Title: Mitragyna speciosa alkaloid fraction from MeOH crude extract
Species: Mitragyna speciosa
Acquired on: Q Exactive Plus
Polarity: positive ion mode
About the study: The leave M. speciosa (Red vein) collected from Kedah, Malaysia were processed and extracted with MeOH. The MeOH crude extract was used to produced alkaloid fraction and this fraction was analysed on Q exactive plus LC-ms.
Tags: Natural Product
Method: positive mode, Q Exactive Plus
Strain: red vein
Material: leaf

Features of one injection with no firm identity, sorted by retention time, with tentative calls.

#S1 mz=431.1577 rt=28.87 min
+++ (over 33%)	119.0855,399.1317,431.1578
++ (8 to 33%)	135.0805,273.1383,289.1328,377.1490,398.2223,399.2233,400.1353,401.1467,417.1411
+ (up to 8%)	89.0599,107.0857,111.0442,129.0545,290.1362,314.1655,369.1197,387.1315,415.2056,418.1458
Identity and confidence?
Likely formula C23H24N2O5 ([M+Na]+, ion C23H24N2NaO5+). This ion alone may not settle the call. Confidence 0.80.
Fragment ions: 107.0857: C8H11+ | 111.0442: C6H7O2+ | 119.0855: C9H11+ | 129.0545: C6H9O3+ | 135.0805: C9H11O+ | 273.1383: C19H17N2+ | 369.1197: C21H18N2NaO3+ (loss of C2H6O2) | 387.1315: C21H20N2NaO4+ (loss of C2H4O) | 399.1317: C22H20N2NaO4+ (loss of CH4O) | 401.1467: C22H22N2NaO4+ (loss of CH2O) | 417.1411: C22H22N2NaO5+ (loss of CH2) | 431.1578: precursor

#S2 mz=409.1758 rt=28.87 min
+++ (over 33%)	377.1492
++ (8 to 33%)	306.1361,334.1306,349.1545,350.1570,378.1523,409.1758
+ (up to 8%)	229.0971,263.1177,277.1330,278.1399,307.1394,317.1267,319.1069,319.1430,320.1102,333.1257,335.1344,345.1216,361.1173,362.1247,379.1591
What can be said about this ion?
Likely formula C23H24N2O5 ([M+H]+, ion C23H25N2O5+). Confidence 0.86.
Fragment ions: 278.1399: C15H20NO4+ | 319.1069: C19H15N2O3+ (loss of C4H10O2) | 334.1306: C20H18N2O3+• | 349.1545: C21H21N2O3+ (loss of C2H4O2) | 377.1492: C22H21N2O4+ (loss of CH4O) | 409.1758: precursor

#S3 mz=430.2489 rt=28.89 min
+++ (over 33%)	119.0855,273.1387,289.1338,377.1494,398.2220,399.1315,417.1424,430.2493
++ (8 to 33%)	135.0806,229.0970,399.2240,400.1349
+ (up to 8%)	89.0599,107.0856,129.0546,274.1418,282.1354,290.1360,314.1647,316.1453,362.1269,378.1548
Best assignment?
Best ion formula, uncertain: C27H32N3O2+. Confidence 0.57.
Fragment ions: 107.0856: C8H11+ | 119.0855: C9H11+ | 135.0806: C9H11O+ | 229.0970: C13H13N2O2+ | 273.1387: C19H17N2+ | 289.1338: C19H17N2O+ | 314.1647: C21H20N3+ | 316.1453: C20H18N3O+ | 398.2220: C26H28N3O+ (loss of CH4O) | 430.2493: precursor

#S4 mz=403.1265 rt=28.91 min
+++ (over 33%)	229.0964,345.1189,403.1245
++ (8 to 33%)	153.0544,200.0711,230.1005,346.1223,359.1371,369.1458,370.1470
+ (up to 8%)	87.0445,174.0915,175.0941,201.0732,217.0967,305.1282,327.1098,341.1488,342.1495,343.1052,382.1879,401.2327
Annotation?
Best ion formula, uncertain: C21H20N2NaO5+.

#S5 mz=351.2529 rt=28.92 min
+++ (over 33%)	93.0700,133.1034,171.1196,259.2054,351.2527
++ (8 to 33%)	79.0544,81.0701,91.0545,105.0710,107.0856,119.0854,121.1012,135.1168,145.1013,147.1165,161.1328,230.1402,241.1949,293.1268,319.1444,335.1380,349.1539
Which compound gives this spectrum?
Likely formula C21H34O4 ([M+H]+, ion C21H35O4+). Confidence 0.90.
Fragment ions: 79.0544: C6H7+ | 81.0701: C6H9+ | 91.0545: C7H7+ | 93.0700: C7H9+ | 107.0856: C8H11+ | 119.0854: C9H11+ | 121.1012: C9H13+ | 135.1168: C10H15+ | 145.1013: C11H13+ | 147.1165: C11H15+ | 161.1328: C12H17+ | 241.1949: C18H25+ | 259.2054: C18H27O+ (loss of C3H8O3) | 351.2527: precursor

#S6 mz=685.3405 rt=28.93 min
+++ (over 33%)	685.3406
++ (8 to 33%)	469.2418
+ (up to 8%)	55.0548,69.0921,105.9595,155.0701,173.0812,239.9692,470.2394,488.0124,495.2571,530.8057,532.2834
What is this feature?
Best ion formula, uncertain: C32H54NaO14+. Confidence 0.55.
Fragment ions: 55.0548: C4H7+ | 155.0701: C8H11O3+ | 173.0812: C8H13O4+ | 685.3406: precursor

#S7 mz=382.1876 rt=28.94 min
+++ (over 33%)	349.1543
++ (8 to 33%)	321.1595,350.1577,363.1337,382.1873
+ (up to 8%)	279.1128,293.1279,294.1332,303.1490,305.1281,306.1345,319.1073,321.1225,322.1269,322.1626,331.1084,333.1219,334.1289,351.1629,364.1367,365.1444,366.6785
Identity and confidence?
Best ion formula, uncertain: C20H24N5O3+. Confidence 0.54.
Fragment ions: 305.1281: C19H17N2O2+ (loss of CH7N3O) | 321.1225: C19H17N2O3+ (loss of CH7N3) | 349.1543: C19H19N5O2+• | 382.1873: precursor

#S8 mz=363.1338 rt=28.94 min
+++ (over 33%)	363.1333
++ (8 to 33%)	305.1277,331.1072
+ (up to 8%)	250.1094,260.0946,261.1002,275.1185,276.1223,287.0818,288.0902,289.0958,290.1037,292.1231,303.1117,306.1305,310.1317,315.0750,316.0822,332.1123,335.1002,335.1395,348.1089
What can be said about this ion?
Best ion formula, uncertain: C21H19N2O4+. Confidence 0.81.
Fragment ions: 250.1094: C16H14N2O+• | 260.0946: C17H12N2O+• | 261.1002: C14H15NO4+• | 275.1185: C18H15N2O+ (loss of C3H4O3) | 287.0818: C18H11N2O2+ (loss of C3H8O2) | 288.0902: C18H12N2O2+• | 289.0958: C18H13N2O2+ (loss of C3H6O2) | 290.1037: C18H14N2O2+• | 303.1117: C19H15N2O2+ (loss of C2H4O2) | 305.1277: C19H17N2O2+ (loss of C2H2O2) | 310.1317: C18H18N2O3+• | 315.0750: C19H11N2O3+ (loss of C2H8O) | 331.1072: C20H15N2O3+ (loss of CH4O) | 335.1395: C20H19N2O3+ (loss of CO) | 348.1089: C20H16N2O4+• | 363.1333: precursor
